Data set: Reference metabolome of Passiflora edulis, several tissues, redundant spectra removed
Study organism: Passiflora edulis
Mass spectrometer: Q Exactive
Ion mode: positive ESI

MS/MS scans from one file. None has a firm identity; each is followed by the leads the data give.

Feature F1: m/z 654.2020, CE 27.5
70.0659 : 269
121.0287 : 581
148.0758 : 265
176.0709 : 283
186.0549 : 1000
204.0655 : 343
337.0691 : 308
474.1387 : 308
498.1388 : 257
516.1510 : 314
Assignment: Ion formula probably C29H36NO16+. Confidence 0.75.
Peaks: 516.1510 C25H26NO11+; 498.1388 C22H26O13+•; 474.1387 C20H26O13+•; 204.0655 C11H10NO3+; 186.0549 C11H8NO2+; 176.0709 C10H10NO2+; 148.0758 C9H10NO+; 121.0287 C7H5O2+; 70.0659 C4H8N+

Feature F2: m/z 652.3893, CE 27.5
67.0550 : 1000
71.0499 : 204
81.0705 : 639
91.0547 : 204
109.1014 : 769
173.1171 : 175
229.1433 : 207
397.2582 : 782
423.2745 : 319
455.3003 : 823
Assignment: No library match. Formula: undetermined. Small ions: 173.1171 C9H17O3+, 109.1014 C8H13+, 91.0547 C7H7+, 81.0705 C6H9+. Often a marker: 91.0547 (benzyl or tropylium); isomers are possible.

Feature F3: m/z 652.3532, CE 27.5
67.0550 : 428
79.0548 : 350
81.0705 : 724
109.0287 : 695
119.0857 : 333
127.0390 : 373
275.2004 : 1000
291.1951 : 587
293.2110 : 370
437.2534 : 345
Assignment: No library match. Formula: undetermined. Small ions: 127.0390 C6H7O3+, 119.0857 C9H11+, 109.0287 C6H5O2+, 81.0705 C6H9+, 79.0548 C6H7+.
